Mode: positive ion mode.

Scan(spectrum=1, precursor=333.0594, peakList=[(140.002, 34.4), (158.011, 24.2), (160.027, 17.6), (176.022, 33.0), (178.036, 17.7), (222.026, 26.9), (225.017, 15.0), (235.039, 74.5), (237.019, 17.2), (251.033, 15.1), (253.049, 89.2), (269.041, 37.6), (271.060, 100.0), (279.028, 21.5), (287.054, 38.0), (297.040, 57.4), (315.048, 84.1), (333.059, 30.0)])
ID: Losses from the precursor: H2O to 315.048, CH2O2 to 287.054, 3 H2O to 279.028. No formula scored well. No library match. Retention 27 s.

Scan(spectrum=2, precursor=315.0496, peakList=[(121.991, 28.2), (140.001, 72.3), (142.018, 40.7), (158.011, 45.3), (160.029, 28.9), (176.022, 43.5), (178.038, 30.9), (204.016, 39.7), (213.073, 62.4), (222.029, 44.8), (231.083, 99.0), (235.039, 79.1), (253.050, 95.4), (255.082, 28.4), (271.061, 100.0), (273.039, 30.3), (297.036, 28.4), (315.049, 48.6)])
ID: Ion formula C16H11O7+; adduct and structure open. This scan alone may not settle the call. Some main peaks are unassigned, so the spectrum may be mixed. Retention 24 s.

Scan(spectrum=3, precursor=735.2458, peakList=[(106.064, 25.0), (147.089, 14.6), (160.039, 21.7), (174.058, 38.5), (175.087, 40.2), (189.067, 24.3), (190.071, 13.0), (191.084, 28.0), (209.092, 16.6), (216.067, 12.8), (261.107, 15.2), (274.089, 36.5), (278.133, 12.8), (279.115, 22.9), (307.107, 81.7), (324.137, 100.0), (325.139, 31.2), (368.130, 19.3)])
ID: Best ion formula, uncertain: C32H43N6O10S2+. Confidence 0.89. Retention 89 s.
Candidates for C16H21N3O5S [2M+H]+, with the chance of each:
CC1(C)SC(C(NC(=O)C(N)c2ccccc2)C(=O)O)NC1C(=O)O: 30%
not listed: 70%
Peak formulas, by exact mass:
209.092 C10H13N2O3+
175.087 C10H11N2O+
174.058 C7H12NO2S+
160.039 C9H6NO2+
106.064 C7H8N+

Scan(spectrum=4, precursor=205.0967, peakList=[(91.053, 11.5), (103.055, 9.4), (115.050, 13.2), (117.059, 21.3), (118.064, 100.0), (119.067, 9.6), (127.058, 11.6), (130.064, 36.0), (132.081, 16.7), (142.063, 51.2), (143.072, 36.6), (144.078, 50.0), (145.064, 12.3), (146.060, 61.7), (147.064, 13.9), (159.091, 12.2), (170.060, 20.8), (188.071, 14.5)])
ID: [M+H]+ of C11H12N2O2; best candidate, uncertain: Tryptophan, NC(Cc1c[nH]c2ccccc12)C(=O)O. Class: Indoles and derivatives. Confidence 0.70. Retention 70 s.
Candidates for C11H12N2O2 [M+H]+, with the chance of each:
Tryptophan, NC(Cc1c[nH]c2ccccc12)C(=O)O: 70%
not listed: 30%
Peak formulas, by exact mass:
170.060 C11H8NO+ (loss of H2O + NH3)
159.091 C10H11N2+ (loss of CH2O2)
146.060 C9H8NO+ (loss of C2H5NO)
145.064 C10H9O+ (loss of CH4N2O)
143.072 C10H9N+•
132.081 C9H10N+ (loss of C2H3NO2)
130.064 C9H8N+ (loss of C2H5NO2)
118.064 C8H8N+ (loss of C3H5NO2)
115.050 C4H7N2O2+ (loss of C7H6)
103.055 C8H7+
91.053 C7H7+

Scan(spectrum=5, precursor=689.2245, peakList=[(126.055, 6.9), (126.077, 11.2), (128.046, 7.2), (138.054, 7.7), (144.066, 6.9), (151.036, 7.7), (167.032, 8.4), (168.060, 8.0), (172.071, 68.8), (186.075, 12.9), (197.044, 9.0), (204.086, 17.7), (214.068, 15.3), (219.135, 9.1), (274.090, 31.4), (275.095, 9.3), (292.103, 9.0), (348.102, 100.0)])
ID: C25H41N2O20+; most likely C25H40N2O20 as [M+H]+. No structure assigned. Class: Organooxygen compounds. This scan alone may not settle the call. Confidence 0.74. Retention 51 s.
Peak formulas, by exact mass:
348.102 C24H14NO2+
292.103 C11H18NO8+
274.090 C11H16NO7+
204.086 C8H14NO5+
197.044 C9H9O5+
186.075 C8H12NO4+
144.066 C6H10NO3+
138.054 C7H8NO2+
126.055 C6H8NO2+

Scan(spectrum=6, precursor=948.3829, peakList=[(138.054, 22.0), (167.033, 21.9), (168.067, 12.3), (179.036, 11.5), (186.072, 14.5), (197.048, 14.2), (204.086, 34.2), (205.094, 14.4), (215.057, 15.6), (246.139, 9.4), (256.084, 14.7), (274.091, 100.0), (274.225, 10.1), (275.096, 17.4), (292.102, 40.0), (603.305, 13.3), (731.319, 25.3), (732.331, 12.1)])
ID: Best ion formula, uncertain: C46H62NO20+. Confidence 0.54. Retention 70 s.
Peak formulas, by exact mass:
731.319 C30H53NO19+•
292.102 C11H18NO8+
274.091 C11H16NO7+
215.057 C12H9NO3+•
204.086 C8H14NO5+
167.033 C8H7O4+
138.054 C7H8NO2+

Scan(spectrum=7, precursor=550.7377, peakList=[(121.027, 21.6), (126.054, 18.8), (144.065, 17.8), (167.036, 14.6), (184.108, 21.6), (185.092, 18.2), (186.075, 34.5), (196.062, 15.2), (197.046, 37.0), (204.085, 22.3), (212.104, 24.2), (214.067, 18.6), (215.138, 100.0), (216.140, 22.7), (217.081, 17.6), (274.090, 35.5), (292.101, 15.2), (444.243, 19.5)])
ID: Fragments with one fitting formula: 144.065 C6H10NO3+. No formula scored well. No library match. Retention 61 s.

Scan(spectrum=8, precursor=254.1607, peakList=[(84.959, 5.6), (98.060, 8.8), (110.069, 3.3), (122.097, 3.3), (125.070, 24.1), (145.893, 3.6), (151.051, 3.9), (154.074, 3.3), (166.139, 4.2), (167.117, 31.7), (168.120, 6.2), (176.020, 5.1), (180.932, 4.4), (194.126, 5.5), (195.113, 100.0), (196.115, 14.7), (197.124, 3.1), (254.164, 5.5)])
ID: Tentatively Verpacamide A, NC(N)=NCCCC1NC(=O)C2CCCN2C1=O or a related isomer (C11H19N5O2, [M+H]+). Confidence 0.64. Retention 26 s.
Candidates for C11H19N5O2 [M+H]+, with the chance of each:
Verpacamide A, NC(N)=NCCCC1NC(=O)C2CCCN2C1=O: 64%
not listed: 36%
Peak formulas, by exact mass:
195.113 C10H15N2O2+ (loss of CH5N3)
167.117 C9H15N2O+ (loss of C2H5N3O)
125.070 C6H9N2O+
98.060 C5H8NO+

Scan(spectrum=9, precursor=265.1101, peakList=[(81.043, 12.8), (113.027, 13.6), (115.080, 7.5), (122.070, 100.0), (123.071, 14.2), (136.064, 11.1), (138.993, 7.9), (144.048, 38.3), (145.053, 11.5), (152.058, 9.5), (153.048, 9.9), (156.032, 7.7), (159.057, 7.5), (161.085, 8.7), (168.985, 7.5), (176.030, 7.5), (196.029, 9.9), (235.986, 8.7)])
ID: Best ion formula, uncertain: C12H17N4OS+. Retention 29 s.

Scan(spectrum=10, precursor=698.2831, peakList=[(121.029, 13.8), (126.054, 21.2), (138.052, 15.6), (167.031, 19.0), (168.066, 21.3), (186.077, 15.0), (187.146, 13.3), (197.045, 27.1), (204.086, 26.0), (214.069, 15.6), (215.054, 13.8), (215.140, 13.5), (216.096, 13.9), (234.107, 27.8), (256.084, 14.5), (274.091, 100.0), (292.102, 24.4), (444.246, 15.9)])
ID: Fragments with one fitting formula: 168.066 C8H10NO3+. No formula scored well. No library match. Retention 64 s.

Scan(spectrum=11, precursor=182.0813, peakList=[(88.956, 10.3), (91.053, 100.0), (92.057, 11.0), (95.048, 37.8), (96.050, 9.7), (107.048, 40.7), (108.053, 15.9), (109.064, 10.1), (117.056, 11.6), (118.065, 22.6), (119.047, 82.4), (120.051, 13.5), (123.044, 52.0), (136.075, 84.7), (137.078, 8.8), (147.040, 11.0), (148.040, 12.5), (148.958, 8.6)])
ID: [M+H]+ of C9H11NO3, probably Tyrosine, NC(Cc1ccc(O)cc1)C(=O)O. Class: Carboxylic acids and derivatives. This scan alone may not settle the call. Confidence 0.85. Retention 24 s.
Candidates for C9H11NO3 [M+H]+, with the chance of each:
Tyrosine, NC(Cc1ccc(O)cc1)C(=O)O: 85%
not listed: 15%
Peak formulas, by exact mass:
136.075 C8H10NO+ tyrosine immonium
123.044 C7H7O2+ (loss of C2H5NO)
118.065 C8H8N+ (loss of CH2O2 + H2O)
109.064 C7H9O+ (loss of C2H3NO2)
107.048 C7H7O+ hydroxybenzyl
95.048 C6H7O+ (loss of C3H5NO2)
91.053 C7H7+ benzyl/tropylium

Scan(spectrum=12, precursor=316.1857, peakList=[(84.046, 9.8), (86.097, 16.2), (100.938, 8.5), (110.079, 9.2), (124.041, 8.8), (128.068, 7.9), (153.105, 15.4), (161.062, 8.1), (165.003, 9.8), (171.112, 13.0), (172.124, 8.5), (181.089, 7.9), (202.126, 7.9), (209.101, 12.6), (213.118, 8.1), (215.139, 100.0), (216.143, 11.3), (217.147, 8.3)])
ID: Best ion formula, uncertain: C14H26N3O5+. Confidence 0.54. Retention 49 s.
Peak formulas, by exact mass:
215.139 C10H19N2O3+
171.112 C8H15N2O2+
86.097 C5H12N+

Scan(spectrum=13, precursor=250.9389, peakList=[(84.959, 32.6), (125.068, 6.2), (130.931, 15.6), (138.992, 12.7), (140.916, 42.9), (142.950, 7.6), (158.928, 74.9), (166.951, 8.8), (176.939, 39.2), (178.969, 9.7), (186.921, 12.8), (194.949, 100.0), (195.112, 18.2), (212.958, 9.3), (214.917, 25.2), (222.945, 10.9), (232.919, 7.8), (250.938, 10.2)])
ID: Reads as inorganic or metal-containing ion. Confidence 0.80. Retention 22 s.

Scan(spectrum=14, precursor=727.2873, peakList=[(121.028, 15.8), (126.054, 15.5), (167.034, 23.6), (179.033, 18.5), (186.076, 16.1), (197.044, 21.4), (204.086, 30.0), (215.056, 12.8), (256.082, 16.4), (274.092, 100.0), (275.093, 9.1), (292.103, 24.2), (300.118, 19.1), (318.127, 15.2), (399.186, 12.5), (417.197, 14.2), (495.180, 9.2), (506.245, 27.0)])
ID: Ranked ion formulas (unconfirmed): C28H47N4O18+ (100% of fragment height). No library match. Retention 46 s.

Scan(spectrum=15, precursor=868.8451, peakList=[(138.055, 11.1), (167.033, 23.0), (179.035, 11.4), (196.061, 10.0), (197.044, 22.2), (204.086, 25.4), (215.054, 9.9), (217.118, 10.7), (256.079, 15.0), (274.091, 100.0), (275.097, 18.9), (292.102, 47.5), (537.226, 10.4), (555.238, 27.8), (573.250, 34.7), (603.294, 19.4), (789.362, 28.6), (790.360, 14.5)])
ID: Fragments with one fitting formula: 138.055 C7H8NO2+. No formula scored well. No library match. Retention 56 s.

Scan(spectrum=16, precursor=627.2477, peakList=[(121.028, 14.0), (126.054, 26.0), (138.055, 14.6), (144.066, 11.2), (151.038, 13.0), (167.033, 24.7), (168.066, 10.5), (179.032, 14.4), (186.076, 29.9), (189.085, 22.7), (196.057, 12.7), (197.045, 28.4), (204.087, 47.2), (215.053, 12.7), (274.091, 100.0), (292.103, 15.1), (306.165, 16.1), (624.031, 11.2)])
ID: Fragments with one fitting formula: 168.066 C8H10NO3+, 144.066 C6H10NO3+, 138.055 C7H8NO2+. No formula scored well. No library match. Retention 45 s.

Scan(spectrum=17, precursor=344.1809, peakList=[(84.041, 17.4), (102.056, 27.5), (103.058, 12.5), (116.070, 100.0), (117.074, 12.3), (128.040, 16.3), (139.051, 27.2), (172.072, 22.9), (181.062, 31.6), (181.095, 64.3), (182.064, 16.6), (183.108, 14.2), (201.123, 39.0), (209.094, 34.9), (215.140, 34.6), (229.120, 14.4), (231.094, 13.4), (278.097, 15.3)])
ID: Best ion formula, uncertain: C15H26N3O6+. Confidence 0.77. Retention 54 s.
Candidates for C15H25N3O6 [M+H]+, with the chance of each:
Glu-Val-Pro, CC(C)C(NC(=O)C(N)CCC(=O)O)C(=O)N1CCCC1C(=O)O: 15%
Asp-Ile-Pro, CCC(C)C(NC(=O)C(N)CC(=O)O)C(=O)N1CCCC1C(=O)O: 5%
not listed: 80%
Peak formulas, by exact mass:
229.120 C13H15N3O+•
215.140 C13H17N3+•
209.094 C13H11N3+•
201.123 C9H17N2O3+
182.064 C5H12NO6+
181.062 C11H7N3+•
139.051 C6H7N2O2+
116.070 C5H10NO2+
102.056 C4H8NO2+

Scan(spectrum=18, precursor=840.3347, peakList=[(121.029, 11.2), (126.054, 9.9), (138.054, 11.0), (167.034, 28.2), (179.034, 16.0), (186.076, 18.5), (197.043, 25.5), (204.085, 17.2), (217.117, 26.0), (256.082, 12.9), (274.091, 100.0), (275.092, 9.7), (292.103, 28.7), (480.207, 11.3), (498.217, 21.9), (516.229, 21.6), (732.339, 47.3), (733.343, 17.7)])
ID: Losses from the precursor: C12H20O10 to 516.229. No formula scored well. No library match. Retention 53 s.

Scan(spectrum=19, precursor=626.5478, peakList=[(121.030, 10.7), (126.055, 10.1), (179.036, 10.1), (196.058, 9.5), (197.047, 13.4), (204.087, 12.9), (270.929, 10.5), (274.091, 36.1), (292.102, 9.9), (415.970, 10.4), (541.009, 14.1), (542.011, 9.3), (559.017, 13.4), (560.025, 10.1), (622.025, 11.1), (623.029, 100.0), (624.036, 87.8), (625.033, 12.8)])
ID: Fragments with one fitting formula: 126.055 C6H8NO2+. No formula scored well. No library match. Retention 64 s.

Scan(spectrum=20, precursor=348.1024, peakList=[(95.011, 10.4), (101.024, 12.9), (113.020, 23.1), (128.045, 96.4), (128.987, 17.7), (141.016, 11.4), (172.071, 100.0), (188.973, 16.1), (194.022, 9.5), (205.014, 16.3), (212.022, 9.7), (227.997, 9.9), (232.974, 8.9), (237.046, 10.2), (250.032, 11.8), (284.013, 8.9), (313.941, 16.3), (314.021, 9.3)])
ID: Tentatively Cc1ncc([N+](=O)[O-])n1CCOC1OC(C(=O)O)C(O)C(O)C1O or a related isomer (C12H17N3O9, [M+H]+). Confidence 0.50. Retention 30 s.
Candidates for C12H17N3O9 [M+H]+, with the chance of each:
Cc1ncc([N+](=O)[O-])n1CCOC1OC(C(=O)O)C(O)C(O)C1O: 40%
Cc1nc([N+](=O)[O-])cn1CCOC1OC(C(=O)O)C(O)C(O)C1O (in silico): 4%
not listed: 56%
Peak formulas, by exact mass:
250.032 C8H10O9+•
172.071 C6H10N3O3+
141.016 C4H3N3O3+•
128.045 C4H6N3O2+
101.024 C4H5O3+
95.011 C3HN3O+•

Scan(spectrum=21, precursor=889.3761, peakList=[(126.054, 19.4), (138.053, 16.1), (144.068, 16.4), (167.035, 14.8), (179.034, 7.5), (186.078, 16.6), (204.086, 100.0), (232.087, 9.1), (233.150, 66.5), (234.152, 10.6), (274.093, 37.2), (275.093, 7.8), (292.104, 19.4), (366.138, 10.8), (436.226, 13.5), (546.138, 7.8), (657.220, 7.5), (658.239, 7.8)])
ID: Best ion formula, uncertain: C35H61N4O22+. Confidence 0.71. Retention 68 s.
Peak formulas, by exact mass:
658.239 C22H44NO21+
546.138 C17H28N3O17+
366.138 C14H24NO10+
292.104 C14H16N2O5+•
274.093 C11H16NO7+
233.150 C10H21N2O4+
232.087 C15H10N3+
204.086 C8H14NO5+
186.078 C11H10N2O+•
144.068 C9H8N2+•
138.053 C5H6N4O+•
126.054 C6H8NO2+

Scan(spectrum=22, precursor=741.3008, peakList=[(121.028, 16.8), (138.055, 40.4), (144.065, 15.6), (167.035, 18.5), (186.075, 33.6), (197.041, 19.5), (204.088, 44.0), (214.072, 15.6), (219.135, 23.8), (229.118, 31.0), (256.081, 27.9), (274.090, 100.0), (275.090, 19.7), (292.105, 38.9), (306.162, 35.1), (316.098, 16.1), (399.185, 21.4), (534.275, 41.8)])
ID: Fragments with one fitting formula: 144.065 C6H10NO3+, 138.055 C7H8NO2+. No formula scored well. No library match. Retention 70 s.

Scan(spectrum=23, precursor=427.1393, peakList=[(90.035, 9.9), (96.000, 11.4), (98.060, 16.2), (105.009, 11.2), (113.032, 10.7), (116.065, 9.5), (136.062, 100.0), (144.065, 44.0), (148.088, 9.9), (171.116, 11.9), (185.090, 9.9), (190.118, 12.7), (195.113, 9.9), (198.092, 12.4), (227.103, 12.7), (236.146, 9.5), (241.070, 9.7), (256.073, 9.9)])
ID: Best ion formula, uncertain: C16H23N6O6S+. This scan alone may not settle the call. Confidence 0.73. Retention 79 s.
Peak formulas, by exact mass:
227.103 C11H11N6+
198.092 C8H14N4S+•
195.113 C10H15N2O2+
190.118 C7H16N3O3+
144.065 C6H10NO3+
136.062 C5H6N5+
98.060 C5H8NO+

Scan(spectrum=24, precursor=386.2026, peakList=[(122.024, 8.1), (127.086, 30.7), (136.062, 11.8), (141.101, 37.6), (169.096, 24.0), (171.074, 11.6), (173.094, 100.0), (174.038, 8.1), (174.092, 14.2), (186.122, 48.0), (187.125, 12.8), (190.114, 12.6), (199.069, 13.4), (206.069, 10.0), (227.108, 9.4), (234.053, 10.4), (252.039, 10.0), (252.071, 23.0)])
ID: C16H28N5O6+; most likely C16H27N5O6 as [M+H]+. No structure assigned. This scan alone may not settle the call. Confidence 0.80. Retention 48 s.
Candidates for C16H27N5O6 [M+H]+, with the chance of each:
CC(C)C(NC(=O)C(N)CC(N)=O)C(=O)N1CCCC1C(=O)NCC(=O)O (in silico): 13%
not listed: 87%
Peak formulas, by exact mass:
206.069 C10H10N2O3+•
199.069 C6H9N5O3+•
174.038 C6H8NO5+
173.094 C10H11N3+•
171.074 C5H9N5O2+•
169.096 C8H13N2O2+
141.101 C7H13N2O+
136.062 C5H6N5+
127.086 C6H11N2O+
122.024 C6H4NO2+

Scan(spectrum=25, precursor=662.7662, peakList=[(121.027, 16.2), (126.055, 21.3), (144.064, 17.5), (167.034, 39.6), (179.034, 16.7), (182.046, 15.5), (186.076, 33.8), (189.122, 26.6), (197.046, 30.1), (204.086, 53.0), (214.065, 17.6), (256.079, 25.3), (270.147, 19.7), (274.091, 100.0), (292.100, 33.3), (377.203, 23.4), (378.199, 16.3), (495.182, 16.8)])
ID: Fragments with one fitting formula: 144.064 C6H10NO3+, 126.055 C6H8NO2+. No formula scored well. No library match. Retention 43 s.

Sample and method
Organism or sample type: Mus musculus
Instrument: impact
Material: feces
Genotype: ApoE knockout
Data set: ApoE-Knockout Mice Hypoxia Antibiotics
